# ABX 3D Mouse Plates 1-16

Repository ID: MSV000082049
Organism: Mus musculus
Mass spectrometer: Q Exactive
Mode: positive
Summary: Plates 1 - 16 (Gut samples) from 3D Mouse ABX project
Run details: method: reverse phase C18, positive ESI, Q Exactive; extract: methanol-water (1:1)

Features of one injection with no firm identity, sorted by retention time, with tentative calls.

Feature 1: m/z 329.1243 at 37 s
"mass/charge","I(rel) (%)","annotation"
"70.065","37","C4H8N+"
"72.081","23","C4H10N+"
"84.081","27","C5H10N+"
"86.097","22",""
"88.039","6","C3H6NO2+"
"110.071","100","C5H8N3+"
"122.060","37","C7H8NO+"
"127.087","9","C6H11N2O+"
"132.081","9","C9H10N+"
"146.060","20","C9H8NO+"
"156.077","38","C6H10N3O2+"
"175.119","19",""
"210.113","7",""
"215.139","6",""
"235.146","6",""
"281.150","37",""
"283.119","32","C15H15N4O2+ (CH2O2 lost)"
"329.124","18","C16H17N4O4+ precursor"
Result: Likely formula C16H16N4O4 ([M+H]+, ion C16H17N4O4+). Likely class: Carboxylic acids and derivatives. Confidence 0.79.

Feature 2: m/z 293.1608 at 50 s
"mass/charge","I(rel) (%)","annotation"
"70.065","100","C4H8N+"
"72.081","4","C4H10N+"
"84.081","4","C5H10N+"
"112.087","63","C5H10N3+"
"293.160","27","C14H21N4O3+ precursor"
Result: Best ion formula, uncertain: C14H21N4O3+. Confidence 0.58.

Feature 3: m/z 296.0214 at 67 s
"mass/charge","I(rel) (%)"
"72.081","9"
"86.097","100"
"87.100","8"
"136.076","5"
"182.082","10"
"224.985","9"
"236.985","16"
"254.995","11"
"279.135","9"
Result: Low-mass fragments fit 86.097 C5H12N+, 72.081 C4H10N+. Possible markers: 86.097 (leucine or isoleucine immonium).

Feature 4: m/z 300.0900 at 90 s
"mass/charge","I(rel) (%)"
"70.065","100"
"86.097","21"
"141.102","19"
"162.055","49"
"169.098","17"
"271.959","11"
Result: Low-mass fragments fit 86.097 C5H12N+, 70.065 C4H8N+. Possible markers: 86.097 (leucine or isoleucine immonium), 70.065 (proline immonium).

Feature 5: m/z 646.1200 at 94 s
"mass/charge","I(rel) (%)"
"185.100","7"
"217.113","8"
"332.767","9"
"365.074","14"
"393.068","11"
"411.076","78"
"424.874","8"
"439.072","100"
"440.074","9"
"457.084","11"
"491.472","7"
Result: Formula candidates: C29H28NO14S+ (81% of fragment height).

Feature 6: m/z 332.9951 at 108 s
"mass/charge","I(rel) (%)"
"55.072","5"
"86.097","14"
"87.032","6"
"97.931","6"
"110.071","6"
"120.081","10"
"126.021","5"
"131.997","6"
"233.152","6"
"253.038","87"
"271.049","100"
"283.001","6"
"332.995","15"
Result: Losses from the precursor: SO3 to 253.038. Low-mass fragments fit 120.081 C8H10N+, 110.071 C5H8N3+, 86.097 C5H12N+.

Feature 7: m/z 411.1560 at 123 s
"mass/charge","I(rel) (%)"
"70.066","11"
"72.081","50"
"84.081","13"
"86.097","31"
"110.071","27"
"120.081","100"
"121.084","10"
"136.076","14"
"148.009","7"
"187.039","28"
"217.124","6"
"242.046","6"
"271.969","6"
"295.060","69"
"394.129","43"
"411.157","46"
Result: Low-mass fragments fit 136.076 C8H10NO+, 120.081 C8H10N+, 110.071 C5H8N3+, 86.097 C5H12N+, 84.081 C5H10N+, 72.081 C4H10N+, 70.066 C4H8N+. Possible markers: 120.081 (phenylalanine immonium), 110.071 (histidine immonium), 86.097 (leucine or isoleucine immonium). Formula candidates: C15H23N8O4S+ (97% of fragment height); C20H25ClN4NaO2+ (93% of fragment height).

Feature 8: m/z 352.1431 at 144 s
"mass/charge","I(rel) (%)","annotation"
"70.065","15","C4H8N+"
"72.081","17","C4H10N+"
"74.006","10","C2H4NS+"
"84.081","11","C5H10N+"
"86.097","27","C5H12N+"
"88.039","7","C3H6NO2+"
"110.071","8",""
"112.112","6","C7H14N+"
"120.011","100","C3H6NO2S+"
"120.081","6","C8H10N+"
"129.103","8",""
"129.139","6",""
"136.076","8","C8H10NO+"
"149.096","7","C10H13O+"
"193.097","7",""
"252.105","15","C13H18NO2S+"
"298.110","11","C14H20NO4S+ (3 H2O lost)"
"334.132","6","C14H24NO6S+ (H2O lost)"
Result: Best ion formula, uncertain: C14H26NO7S+. Confidence 0.50.

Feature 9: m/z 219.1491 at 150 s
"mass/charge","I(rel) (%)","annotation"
"72.081","16","C4H10N+"
"84.081","4","C5H10N+"
"86.097","11","C5H12N+"
"110.071","5",""
"120.081","21","C8H10N+ (C5H9NO lost)"
"131.049","100","C9H7O+ (C4H12N2 lost)"
"172.953","7",""
"173.132","4",""
"187.051","5",""
"202.122","55","C13H16NO+ (NH3 lost)"
"219.152","8","C13H19N2O+ precursor"
Result: [M+H]+ of C13H18N2O; best candidate, uncertain: Cinnamoyl putrescin, NCCCCNC(=O)C=Cc1ccccc1. Likely class: Cinnamic acids and derivatives. Confidence 0.64.
Chance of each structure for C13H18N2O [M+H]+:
  Cinnamoyl putrescin, NCCCCNC(=O)C=Cc1ccccc1 (64%)
  other (36%)

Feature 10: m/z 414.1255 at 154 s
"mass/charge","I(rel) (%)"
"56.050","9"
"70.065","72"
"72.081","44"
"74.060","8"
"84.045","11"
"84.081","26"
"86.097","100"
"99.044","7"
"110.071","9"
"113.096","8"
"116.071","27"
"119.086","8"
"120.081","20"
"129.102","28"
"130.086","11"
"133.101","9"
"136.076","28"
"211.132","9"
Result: Formula candidates: C15H20N5O9+ (97% of fragment height). Top candidate: [M+H]+ of C15H19N5O9. Under C15H20N5O9+: fragment formulas: 136.076 C8H10NO+, 133.101 C10H13+, 130.086 C6H12NO2+, 129.102 C6H13N2O+, 120.081 C8H10N+, 119.086 C9H11+, 116.071 C5H10NO2+, 113.096 C7H13O+, 110.071 C5H8N3+, 99.044 C5H7O2+, 86.097 C5H12N+, 84.081 C5H10N+, 84.045 C4H6NO+, 74.060 C3H8NO+, 72.081 C4H10N+, 70.065 C4H8N+, 56.050 C3H6N+.

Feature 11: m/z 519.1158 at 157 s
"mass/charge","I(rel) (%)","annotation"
"70.065","59","C4H8N+"
"72.081","78","C4H10N+"
"84.045","7","C4H6NO+"
"84.081","19","C5H10N+"
"86.097","47","C5H12N+"
"110.071","15","C5H8N3+"
"120.081","19","C8H10N+"
"127.087","25","C6H11N2O+"
"136.076","9","C8H10NO+"
"187.108","7","C8H15N2O3+"
"194.042","28","C7H9NNaO4+"
"201.063","17","C9H10N2NaO2+"
"212.053","7",""
"297.052","7",""
"304.073","95",""
"315.063","9",""
"475.127","100","C19H24N4NaO7S+ (CO2 lost)"
"476.130","7",""
Result: Best ion formula, uncertain: C20H24N4NaO9S+. Confidence 0.51.

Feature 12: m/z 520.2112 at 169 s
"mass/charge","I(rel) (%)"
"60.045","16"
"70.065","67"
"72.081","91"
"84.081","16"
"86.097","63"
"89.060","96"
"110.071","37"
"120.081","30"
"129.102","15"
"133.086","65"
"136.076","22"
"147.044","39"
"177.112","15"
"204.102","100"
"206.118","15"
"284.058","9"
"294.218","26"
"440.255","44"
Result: Losses from the precursor: SO3 to 440.255. Low-mass fragments fit 136.076 C8H10NO+, 133.086 C6H13O3+, 120.081 C8H10N+, 110.071 C5H8N3+, 89.060 C4H9O2+, 86.097 C5H12N+, 84.081 C5H10N+, 72.081 C4H10N+, 70.065 C4H8N+, 60.045 C2H6NO+. Possible markers: 136.076 (tyrosine immonium), 133.086 (polyethylene glycol unit), 120.081 (phenylalanine immonium). Formula candidates: C25H34N3O7S+ (100% of fragment height).

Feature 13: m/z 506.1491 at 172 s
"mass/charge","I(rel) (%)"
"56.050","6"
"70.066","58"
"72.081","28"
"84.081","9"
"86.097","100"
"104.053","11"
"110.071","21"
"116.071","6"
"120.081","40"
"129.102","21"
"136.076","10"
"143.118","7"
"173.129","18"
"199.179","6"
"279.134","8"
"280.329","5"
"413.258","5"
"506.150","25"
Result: Low-mass fragments fit 143.118 C7H15N2O+, 136.076 C8H10NO+, 120.081 C8H10N+, 116.071 C5H10NO2+, 110.071 C5H8N3+, 86.097 C5H12N+, 84.081 C5H10N+, 72.081 C4H10N+, 70.066 C4H8N+, 56.050 C3H6N+. Possible markers: 120.081 (phenylalanine immonium), 110.071 (histidine immonium), 86.097 (leucine or isoleucine immonium).

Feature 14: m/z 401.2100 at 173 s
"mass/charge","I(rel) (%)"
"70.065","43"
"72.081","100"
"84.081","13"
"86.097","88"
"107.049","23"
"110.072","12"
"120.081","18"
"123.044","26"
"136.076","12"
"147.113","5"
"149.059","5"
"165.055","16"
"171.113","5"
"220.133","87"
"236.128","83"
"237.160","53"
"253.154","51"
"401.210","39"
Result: Low-mass fragments fit 136.076 C8H10NO+, 123.044 C7H7O2+, 120.081 C8H10N+, 86.097 C5H12N+, 84.081 C5H10N+, 72.081 C4H10N+, 70.065 C4H8N+. Possible markers: 120.081 (phenylalanine immonium), 86.097 (leucine or isoleucine immonium), 70.065 (proline immonium). Formula candidates: C19H33N2O5S+ (92% of fragment height).

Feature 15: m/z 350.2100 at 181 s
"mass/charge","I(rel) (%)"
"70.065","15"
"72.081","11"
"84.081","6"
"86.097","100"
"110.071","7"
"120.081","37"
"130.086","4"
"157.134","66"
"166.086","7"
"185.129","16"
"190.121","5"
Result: Low-mass fragments fit 157.134 C8H17N2O+, 120.081 C8H10N+, 110.071 C5H8N3+, 86.097 C5H12N+, 84.081 C5H10N+, 72.081 C4H10N+, 70.065 C4H8N+. Possible markers: 120.081 (phenylalanine immonium), 86.097 (leucine or isoleucine immonium). Formula candidates: C15H32N3O4S+ (84% of fragment height).

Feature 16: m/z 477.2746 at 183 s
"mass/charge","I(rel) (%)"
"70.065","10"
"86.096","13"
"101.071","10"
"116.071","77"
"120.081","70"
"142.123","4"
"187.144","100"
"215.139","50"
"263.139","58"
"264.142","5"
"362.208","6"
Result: Low-mass fragments fit 120.081 C8H10N+, 116.071 C5H10NO2+, 101.071 C4H9N2O+, 86.096 C5H12N+, 70.065 C4H8N+. Possible markers: 120.081 (phenylalanine immonium).

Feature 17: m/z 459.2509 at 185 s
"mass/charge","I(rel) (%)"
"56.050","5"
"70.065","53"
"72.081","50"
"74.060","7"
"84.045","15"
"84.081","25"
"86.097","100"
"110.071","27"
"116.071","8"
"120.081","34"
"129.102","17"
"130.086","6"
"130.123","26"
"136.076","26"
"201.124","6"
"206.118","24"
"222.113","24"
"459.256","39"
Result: Low-mass fragments fit 136.076 C8H10NO+, 130.086 C6H12NO2+, 120.081 C8H10N+, 116.071 C5H10NO2+, 110.071 C5H8N3+, 86.097 C5H12N+, 84.081 C5H10N+, 84.045 C4H6NO+, 74.060 C3H8NO+, 72.081 C4H10N+, 70.065 C4H8N+, 56.050 C3H6N+. Possible markers: 136.076 (tyrosine immonium), 120.081 (phenylalanine immonium), 110.071 (histidine immonium). Formula candidates: C25H35N2O6+ (92% of fragment height).

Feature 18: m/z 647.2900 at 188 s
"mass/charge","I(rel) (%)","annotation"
"55.055","7","C4H7+"
"70.066","57","C4H8N+"
"72.081","62","C4H10N+"
"84.044","11","C4H6NO+"
"84.081","8","C5H10N+"
"86.097","100","C5H12N+"
"94.039","7",""
"110.072","13","C5H8N3+"
"116.071","7","C5H10NO2+"
"120.081","38","C8H10N+"
"136.076","12","C8H10NO+"
"146.976","8",""
"173.130","9",""
"201.226","8",""
"342.196","6",""
Result: Likely formula C29H44N4O11 ([M+Na]+, ion C29H44N4NaO11+). Another ion of the same compound would help confirm this. Confidence 0.78.

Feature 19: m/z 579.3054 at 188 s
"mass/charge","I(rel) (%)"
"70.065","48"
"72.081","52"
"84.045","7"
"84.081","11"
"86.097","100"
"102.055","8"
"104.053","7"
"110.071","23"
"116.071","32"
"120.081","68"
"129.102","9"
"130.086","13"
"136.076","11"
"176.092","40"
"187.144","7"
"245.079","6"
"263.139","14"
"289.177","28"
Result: Low-mass fragments fit 136.076 C8H10NO+, 129.102 C6H13N2O+, 120.081 C8H10N+, 116.071 C5H10NO2+, 110.071 C5H8N3+, 102.055 C4H8NO2+, 86.097 C5H12N+, 84.081 C5H10N+, 84.045 C4H6NO+, 72.081 C4H10N+, 70.065 C4H8N+. Possible markers: 120.081 (phenylalanine immonium), 110.071 (histidine immonium), 86.097 (leucine or isoleucine immonium).

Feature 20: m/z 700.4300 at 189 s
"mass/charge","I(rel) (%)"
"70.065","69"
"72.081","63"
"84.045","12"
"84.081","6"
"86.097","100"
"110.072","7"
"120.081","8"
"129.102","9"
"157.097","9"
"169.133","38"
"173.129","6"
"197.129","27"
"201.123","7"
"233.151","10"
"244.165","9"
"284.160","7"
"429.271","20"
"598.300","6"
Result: Low-mass fragments fit 173.129 C8H17N2O2+, 157.097 C7H13N2O2+, 129.102 C6H13N2O+, 120.081 C8H10N+, 86.097 C5H12N+, 84.081 C5H10N+, 84.045 C4H6NO+, 72.081 C4H10N+, 70.065 C4H8N+. Possible markers: 86.097 (leucine or isoleucine immonium), 70.065 (proline immonium).

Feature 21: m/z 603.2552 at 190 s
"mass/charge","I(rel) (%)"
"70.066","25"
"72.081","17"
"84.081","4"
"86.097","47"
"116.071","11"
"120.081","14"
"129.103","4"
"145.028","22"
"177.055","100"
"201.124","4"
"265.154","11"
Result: Low-mass fragments fit 120.081 C8H10N+, 116.071 C5H10NO2+, 86.097 C5H12N+, 72.081 C4H10N+, 70.066 C4H8N+. Possible markers: 86.097 (leucine or isoleucine immonium), 70.066 (proline immonium). Formula candidates: C30H39N2O11+ (98% of fragment height).

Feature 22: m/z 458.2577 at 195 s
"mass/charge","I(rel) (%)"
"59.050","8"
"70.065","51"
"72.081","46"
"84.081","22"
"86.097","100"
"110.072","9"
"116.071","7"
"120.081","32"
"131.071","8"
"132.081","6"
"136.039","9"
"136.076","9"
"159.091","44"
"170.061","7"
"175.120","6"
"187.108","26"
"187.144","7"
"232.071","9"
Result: Low-mass fragments fit 159.091 C10H11N2+, 136.076 C8H10NO+, 132.081 C9H10N+, 131.071 C6H11O3+, 120.081 C8H10N+, 116.071 C5H10NO2+, 110.072 C5H8N3+, 86.097 C5H12N+, 84.081 C5H10N+, 72.081 C4H10N+, 70.065 C4H8N+, 59.050 C3H7O+. Possible markers: 159.091 (tryptophan immonium), 120.081 (phenylalanine immonium), 86.097 (leucine or isoleucine immonium).

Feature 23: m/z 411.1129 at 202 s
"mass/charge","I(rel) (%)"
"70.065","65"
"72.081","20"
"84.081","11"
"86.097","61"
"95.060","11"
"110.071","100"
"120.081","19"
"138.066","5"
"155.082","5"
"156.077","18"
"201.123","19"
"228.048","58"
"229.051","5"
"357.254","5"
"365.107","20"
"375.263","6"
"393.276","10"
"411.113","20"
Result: Losses from the precursor: CH2O2 to 365.107. Low-mass fragments fit 155.082 C7H11N2O2+, 138.066 C6H8N3O+, 120.081 C8H10N+, 110.071 C5H8N3+, 95.060 C5H7N2+, 86.097 C5H12N+, 84.081 C5H10N+, 72.081 C4H10N+, 70.065 C4H8N+. Possible markers: 120.081 (phenylalanine immonium), 110.071 (histidine immonium), 86.097 (leucine or isoleucine immonium). Formula candidates: C20H19N4O4S+ (88% of fragment height).

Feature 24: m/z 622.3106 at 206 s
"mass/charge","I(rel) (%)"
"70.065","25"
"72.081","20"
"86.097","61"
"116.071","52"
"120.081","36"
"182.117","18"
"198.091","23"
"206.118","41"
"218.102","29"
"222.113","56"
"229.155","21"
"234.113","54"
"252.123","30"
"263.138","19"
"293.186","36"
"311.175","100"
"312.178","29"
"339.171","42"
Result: Low-mass fragments fit 120.081 C8H10N+, 116.071 C5H10NO2+, 86.097 C5H12N+, 72.081 C4H10N+, 70.065 C4H8N+. Possible markers: 120.081 (phenylalanine immonium), 86.097 (leucine or isoleucine immonium), 70.065 (proline immonium).

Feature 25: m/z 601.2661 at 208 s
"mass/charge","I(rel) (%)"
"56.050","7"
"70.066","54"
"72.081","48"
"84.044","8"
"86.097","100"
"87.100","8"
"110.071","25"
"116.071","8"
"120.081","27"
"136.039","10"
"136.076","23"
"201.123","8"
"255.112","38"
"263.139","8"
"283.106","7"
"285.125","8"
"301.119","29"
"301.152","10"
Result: Low-mass fragments fit 136.076 C8H10NO+, 120.081 C8H10N+, 116.071 C5H10NO2+, 110.071 C5H8N3+, 86.097 C5H12N+, 84.044 C4H6NO+, 72.081 C4H10N+, 70.066 C4H8N+, 56.050 C3H6N+. Possible markers: 136.076 (tyrosine immonium), 120.081 (phenylalanine immonium), 110.071 (histidine immonium).
